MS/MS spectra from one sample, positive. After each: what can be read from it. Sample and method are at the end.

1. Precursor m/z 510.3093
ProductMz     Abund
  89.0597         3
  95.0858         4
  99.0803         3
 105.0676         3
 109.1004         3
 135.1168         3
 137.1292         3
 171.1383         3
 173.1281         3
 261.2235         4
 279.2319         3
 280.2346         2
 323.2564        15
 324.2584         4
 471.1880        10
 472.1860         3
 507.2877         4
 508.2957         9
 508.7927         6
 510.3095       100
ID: Low-mass fragments fit 173.1281 C8H17N2O2+, 135.1168 C10H15+, 109.1004 C8H13+, 99.0803 C6H11O+, 95.0858 C7H11+, 89.0597 C4H9O2+. Commonly read as 89.0597 (polyethylene glycol unit), though other structures fit. It comes off at 5.8 min.

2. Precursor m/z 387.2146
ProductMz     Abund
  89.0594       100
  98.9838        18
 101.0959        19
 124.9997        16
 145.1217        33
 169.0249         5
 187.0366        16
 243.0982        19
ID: [M+H]+ of C16H35O8P, probably bis[2-(2-butoxyethoxy)ethyl] hydrogen phosphate, CCCCOCCOCCOP(=O)(O)OCCOCCOCCCC. Likely class: Organic phosphoric acids and derivatives. It comes off at 4.5 min.
Annotated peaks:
  243.0982 C8H20O6P+
  187.0366 C4H12O6P+
  169.0249 C4H10O5P+
  145.1217 C8H17O2+
  124.9997 C2H6O4P+
  101.0959 C6H13O+
  98.9838 H4O4P+
  89.0594 C4H9O2+
Candidates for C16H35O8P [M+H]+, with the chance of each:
  bis[2-(2-butoxyethoxy)ethyl] hydrogen phosphate, CCCCOCCOCCOP(=O)(O)OCCOCCOCCCC: 70%
  something else: 30%

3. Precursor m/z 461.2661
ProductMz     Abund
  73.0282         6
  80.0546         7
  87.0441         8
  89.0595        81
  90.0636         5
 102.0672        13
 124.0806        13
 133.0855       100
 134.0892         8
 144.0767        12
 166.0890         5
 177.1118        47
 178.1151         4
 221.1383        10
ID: Low-mass fragments fit 144.0767 C5H10N3O2+, 133.0855 C6H13O3+, 89.0595 C4H9O2+, 87.0441 C4H7O2+, 73.0282 C3H5O2+. Commonly read as 133.0855 (polyethylene glycol unit), 89.0595 (polyethylene glycol unit), though other structures fit. It comes off at 3.9 min.

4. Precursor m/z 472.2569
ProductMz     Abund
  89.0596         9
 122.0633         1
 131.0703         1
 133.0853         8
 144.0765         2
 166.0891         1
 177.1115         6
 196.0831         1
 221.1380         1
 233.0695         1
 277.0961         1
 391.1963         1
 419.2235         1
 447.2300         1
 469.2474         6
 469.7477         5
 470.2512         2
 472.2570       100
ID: Low-mass fragments fit 144.0765 C5H10N3O2+, 133.0853 C6H13O3+, 131.0703 C6H11O3+, 89.0596 C4H9O2+. Commonly read as 133.0853 (polyethylene glycol unit), 89.0596 (polyethylene glycol unit), though other structures fit. It comes off at 4.0 min.

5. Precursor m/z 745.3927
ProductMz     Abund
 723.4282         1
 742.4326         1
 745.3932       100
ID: Best ion formula, uncertain: C43H54N4NaO6+. This ion alone may not settle the call. It comes off at 6.1 min.

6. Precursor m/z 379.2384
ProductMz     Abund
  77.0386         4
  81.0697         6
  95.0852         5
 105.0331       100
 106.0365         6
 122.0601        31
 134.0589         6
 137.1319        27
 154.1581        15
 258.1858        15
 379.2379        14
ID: [M+H]+ of C24H30N2O2; best candidate, uncertain: N-[(5-benzamido-1,3,3-trimethylcyclohexyl)methyl]benzamide, CC1(C)CC(NC(=O)c2ccccc2)CC(C)(CNC(=O)c2ccccc2)C1. Likely class: Benzene and substituted derivatives. It comes off at 5.7 min.
Annotated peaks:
  379.2379 C24H31N2O2+ (precursor)
  154.1581 C10H20N+
  137.1319 C10H17+
  134.0589 C8H8NO+
  122.0601 C7H8NO+
  105.0331 C7H5O+
  95.0852 C7H11+
  81.0697 C6H9+
  77.0386 C6H5+
Candidates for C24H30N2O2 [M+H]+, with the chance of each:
  N-[(5-benzamido-1,3,3-trimethylcyclohexyl)methyl]benzamide, CC1(C)CC(NC(=O)c2ccccc2)CC(C)(CNC(=O)c2ccccc2)C1: 65%
  N-[4-(2-benzamidopropan-2-yl)-1-methylcyclohexyl]benzamide, CC1(NC(=O)c2ccccc2)CCC(C(C)(C)NC(=O)c2ccccc2)CC1: 4%
  something else: 31%

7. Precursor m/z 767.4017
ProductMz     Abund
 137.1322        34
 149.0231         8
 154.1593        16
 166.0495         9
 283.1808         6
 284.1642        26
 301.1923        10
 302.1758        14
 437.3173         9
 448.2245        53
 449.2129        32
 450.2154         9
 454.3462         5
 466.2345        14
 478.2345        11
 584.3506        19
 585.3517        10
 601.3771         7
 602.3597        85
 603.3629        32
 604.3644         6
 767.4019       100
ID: C44H55N4O8+; most likely C44H54N4O8 as [M+H]+. No structure assigned. It comes off at 5.6 min.
Annotated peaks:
  767.4019 C44H55N4O8+ (precursor)
  601.3771 C41H49N2O2+
  585.3517 C33H49N2O7+
  584.3506 C41H46NO2+
  284.1642 C18H22NO2+
  283.1808 C18H23N2O+
  166.0495 C8H8NO3+
  154.1593 C10H20N+
  149.0231 C8H5O3+
  137.1322 C10H17+

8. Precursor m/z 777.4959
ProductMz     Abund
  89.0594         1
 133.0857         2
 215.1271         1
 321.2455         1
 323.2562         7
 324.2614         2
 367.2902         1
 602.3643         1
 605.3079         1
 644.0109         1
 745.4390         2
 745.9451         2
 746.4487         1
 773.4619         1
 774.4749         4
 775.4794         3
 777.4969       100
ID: Low-mass fragments fit 133.0857 C6H13O3+, 89.0594 C4H9O2+. Commonly read as 133.0857 (polyethylene glycol unit), though other structures fit. It comes off at 5.7 min.

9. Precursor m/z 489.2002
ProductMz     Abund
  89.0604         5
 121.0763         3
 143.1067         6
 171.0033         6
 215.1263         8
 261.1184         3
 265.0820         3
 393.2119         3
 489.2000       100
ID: C26H30N2NaO6+; most likely C26H30N2O6 as [M+Na]+. No structure assigned. This ion alone may not settle the call. It comes off at 4.9 min.
Annotated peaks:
  489.2000 C26H30N2NaO6+ (precursor)
  171.0033 C5H3N2O5+
  143.1067 C8H15O2+
  121.0763 C7H9N2+

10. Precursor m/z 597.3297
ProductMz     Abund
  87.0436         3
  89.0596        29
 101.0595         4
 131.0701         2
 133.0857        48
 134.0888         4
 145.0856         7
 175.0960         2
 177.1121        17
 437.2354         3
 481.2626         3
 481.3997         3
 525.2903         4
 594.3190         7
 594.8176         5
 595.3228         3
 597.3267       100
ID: Low-mass fragments fit 145.0856 C7H13O3+, 133.0857 C6H13O3+, 101.0595 C5H9O2+, 89.0596 C4H9O2+, 87.0436 C4H7O2+. Commonly read as 133.0857 (polyethylene glycol unit), 89.0596 (polyethylene glycol unit), though other structures fit. It comes off at 4.1 min.

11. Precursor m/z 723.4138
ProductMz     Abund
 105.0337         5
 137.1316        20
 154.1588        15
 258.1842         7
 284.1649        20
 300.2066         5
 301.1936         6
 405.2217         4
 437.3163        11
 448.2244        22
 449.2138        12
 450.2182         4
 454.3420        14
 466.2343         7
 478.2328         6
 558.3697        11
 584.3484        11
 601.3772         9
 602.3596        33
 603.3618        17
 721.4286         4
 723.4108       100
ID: C43H55N4O6+; most likely C43H54N4O6 as [M+H]+. No structure assigned. It comes off at 6.0 min.
Annotated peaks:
  723.4108 C43H55N4O6+ (precursor)
  601.3772 C41H49N2O2+
  478.2328 C27H32N3O5+
  454.3420 C28H44N3O2+
  437.3163 C28H41N2O2+
  405.2217 C30H29O+
  301.1936 C23H25+
  300.2066 C18H26N3O+
  284.1649 C18H22NO2+
  258.1842 C17H24NO+
  154.1588 C10H20N+
  137.1316 C10H17+
  105.0337 C7H5O+

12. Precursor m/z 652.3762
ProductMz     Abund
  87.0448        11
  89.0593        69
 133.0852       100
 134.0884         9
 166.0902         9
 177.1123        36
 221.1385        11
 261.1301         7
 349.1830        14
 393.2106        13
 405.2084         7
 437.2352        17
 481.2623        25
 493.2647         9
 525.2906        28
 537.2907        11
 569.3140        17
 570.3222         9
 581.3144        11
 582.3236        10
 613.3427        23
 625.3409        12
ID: Low-mass fragments fit 89.0593 C4H9O2+. Commonly read as 89.0593 (polyethylene glycol unit), though other structures fit. It comes off at 4.2 min.

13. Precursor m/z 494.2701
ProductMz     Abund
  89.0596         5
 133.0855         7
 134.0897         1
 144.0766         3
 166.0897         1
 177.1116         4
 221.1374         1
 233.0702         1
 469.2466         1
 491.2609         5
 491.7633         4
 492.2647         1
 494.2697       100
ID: Low-mass fragments fit 144.0766 C5H10N3O2+, 133.0855 C6H13O3+, 89.0596 C4H9O2+. Commonly read as 133.0855 (polyethylene glycol unit), 89.0596 (polyethylene glycol unit), though other structures fit. It comes off at 4.0 min.

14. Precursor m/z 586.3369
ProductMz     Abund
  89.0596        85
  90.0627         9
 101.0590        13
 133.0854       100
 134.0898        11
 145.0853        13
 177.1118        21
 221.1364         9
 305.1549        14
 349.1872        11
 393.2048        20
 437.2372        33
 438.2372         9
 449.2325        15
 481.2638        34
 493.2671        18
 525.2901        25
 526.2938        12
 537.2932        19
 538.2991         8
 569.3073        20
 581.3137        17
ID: Low-mass fragments fit 145.0853 C7H13O3+, 133.0854 C6H13O3+, 89.0596 C4H9O2+. Commonly read as 133.0854 (polyethylene glycol unit), 89.0596 (polyethylene glycol unit), though other structures fit. It comes off at 4.1 min.

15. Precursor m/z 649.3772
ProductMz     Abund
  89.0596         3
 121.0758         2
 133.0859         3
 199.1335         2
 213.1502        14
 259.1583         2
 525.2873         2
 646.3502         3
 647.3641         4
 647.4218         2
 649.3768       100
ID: Low-mass fragments fit 133.0859 C6H13O3+, 121.0758 C7H9N2+, 89.0596 C4H9O2+. Commonly read as 133.0859 (polyethylene glycol unit), 89.0596 (polyethylene glycol unit), though other structures fit. It comes off at 5.1 min.

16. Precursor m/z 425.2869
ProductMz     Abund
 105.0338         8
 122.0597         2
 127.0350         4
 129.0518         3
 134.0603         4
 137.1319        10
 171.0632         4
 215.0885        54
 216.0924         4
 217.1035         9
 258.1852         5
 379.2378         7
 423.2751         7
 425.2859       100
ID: C22H42NaO6+; most likely C22H42O6 as [M+Na]+. No structure assigned. It comes off at 5.9 min.
Annotated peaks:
  425.2859 C22H42NaO6+ (precursor)
  217.1035 C8H18NaO5+
  215.0885 C8H16NaO5+
  171.0632 C6H12NaO4+
  137.1319 C10H17+
  129.0518 C4H10NaO3+
  105.0338 C7H5O+

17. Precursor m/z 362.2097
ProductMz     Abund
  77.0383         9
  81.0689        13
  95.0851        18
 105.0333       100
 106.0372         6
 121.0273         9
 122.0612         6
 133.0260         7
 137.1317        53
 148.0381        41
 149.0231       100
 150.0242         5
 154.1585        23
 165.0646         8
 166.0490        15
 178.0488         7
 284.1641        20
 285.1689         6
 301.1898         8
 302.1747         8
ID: Low-mass fragments fit 154.1585 C10H20N+, 137.1317 C10H17+, 95.0851 C7H11+, 77.0383 C6H5+. It comes off at 6.1 min.

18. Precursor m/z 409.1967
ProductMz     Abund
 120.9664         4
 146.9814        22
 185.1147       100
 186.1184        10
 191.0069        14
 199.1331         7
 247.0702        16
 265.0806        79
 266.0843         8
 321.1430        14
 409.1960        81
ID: [M+Na]+ of C16H35O8P; best candidate, uncertain: bis[2-(2-butoxyethoxy)ethyl] hydrogen phosphate, CCCCOCCOCCOP(=O)(O)OCCOCCOCCCC. Likely class: Organic phosphoric acids and derivatives. It comes off at 4.5 min.
Annotated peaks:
  409.1960 C16H35NaO8P+ (precursor)
  321.1430 C12H27NaO6P+
  265.0806 C8H19NaO6P+
  247.0702 C8H17NaO5P+
  199.1331 C11H19O3+
  191.0069 C4H9NaO5P+
  185.1147 C8H18NaO3+
  146.9814 C2H5NaO4P+
Candidates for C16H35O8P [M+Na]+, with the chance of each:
  bis[2-(2-butoxyethoxy)ethyl] hydrogen phosphate, CCCCOCCOCCOP(=O)(O)OCCOCCOCCCC: 69%
  something else: 31%

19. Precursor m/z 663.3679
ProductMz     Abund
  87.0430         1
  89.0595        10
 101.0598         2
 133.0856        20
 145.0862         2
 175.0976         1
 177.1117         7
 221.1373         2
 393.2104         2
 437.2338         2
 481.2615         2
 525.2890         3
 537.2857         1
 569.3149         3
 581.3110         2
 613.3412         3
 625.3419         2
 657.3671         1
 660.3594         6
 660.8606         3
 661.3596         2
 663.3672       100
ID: Low-mass fragments fit 145.0862 C7H13O3+, 133.0856 C6H13O3+, 101.0598 C5H9O2+, 89.0595 C4H9O2+. Commonly read as 133.0856 (polyethylene glycol unit), 89.0595 (polyethylene glycol unit), though other structures fit. It comes off at 4.2 min.

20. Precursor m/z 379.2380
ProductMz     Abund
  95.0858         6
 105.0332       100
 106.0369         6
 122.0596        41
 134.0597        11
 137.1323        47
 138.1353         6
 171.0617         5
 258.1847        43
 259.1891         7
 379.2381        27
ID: [M+H]+ of C24H30N2O2; best candidate, uncertain: N-[(5-benzamido-1,3,3-trimethylcyclohexyl)methyl]benzamide, CC1(C)CC(NC(=O)c2ccccc2)CC(C)(CNC(=O)c2ccccc2)C1. Likely class: Benzene and substituted derivatives. It comes off at 5.9 min.
Annotated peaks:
  379.2381 C24H31N2O2+ (precursor)
  258.1847 C17H24NO+
  137.1323 C10H17+
  134.0597 C8H8NO+
  122.0596 C7H8NO+
  105.0332 C7H5O+
  95.0858 C7H11+
Candidates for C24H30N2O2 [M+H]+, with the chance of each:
  N-[(5-benzamido-1,3,3-trimethylcyclohexyl)methyl]benzamide, CC1(C)CC(NC(=O)c2ccccc2)CC(C)(CNC(=O)c2ccccc2)C1: 64%
  N-[4-(2-benzamidopropan-2-yl)-1-methylcyclohexyl]benzamide, CC1(NC(=O)c2ccccc2)CCC(C(C)(C)NC(=O)c2ccccc2)CC1: 4%
  something else: 32%

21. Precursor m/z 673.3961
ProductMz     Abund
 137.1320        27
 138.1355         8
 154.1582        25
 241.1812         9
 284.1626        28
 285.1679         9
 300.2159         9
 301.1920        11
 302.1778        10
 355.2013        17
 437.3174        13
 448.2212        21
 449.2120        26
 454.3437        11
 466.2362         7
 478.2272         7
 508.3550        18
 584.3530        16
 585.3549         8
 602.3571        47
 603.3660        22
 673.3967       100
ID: Best ion formula, uncertain: C39H53N4O6+. It comes off at 5.5 min.
Annotated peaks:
  673.3967 C39H53N4O6+ (precursor)
  602.3571 C36H48N3O5+
  466.2362 C31H32NO3+
  448.2212 C26H30N3O4+
  355.2013 C21H27N2O3+
  302.1778 C21H22N2+•
  300.2159 C16H30NO4+
  284.1626 C16H20N4O+•
  241.1812 C17H23N+•
  154.1582 C10H20N+
  137.1320 C10H17+

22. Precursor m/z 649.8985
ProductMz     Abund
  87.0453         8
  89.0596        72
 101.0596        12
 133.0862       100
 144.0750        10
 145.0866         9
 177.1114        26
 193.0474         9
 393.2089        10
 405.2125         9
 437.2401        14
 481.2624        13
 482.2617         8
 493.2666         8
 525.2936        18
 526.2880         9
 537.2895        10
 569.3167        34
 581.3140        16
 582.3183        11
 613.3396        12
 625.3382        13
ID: Low-mass fragments fit 133.0862 C6H13O3+, 101.0596 C5H9O2+, 89.0596 C4H9O2+. Commonly read as 133.0862 (polyethylene glycol unit), 89.0596 (polyethylene glycol unit), though other structures fit. It comes off at 4.2 min.

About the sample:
Source given for the study: Marine Sediment
Mass spectrometer: impact
Material: marine reef sediment
Method: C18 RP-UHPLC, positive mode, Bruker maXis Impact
Extract: 50% methanol
Title: SEED Sediment Samples Dec 2018
Keywords: Marine Sediment, Reef, Soil
Repository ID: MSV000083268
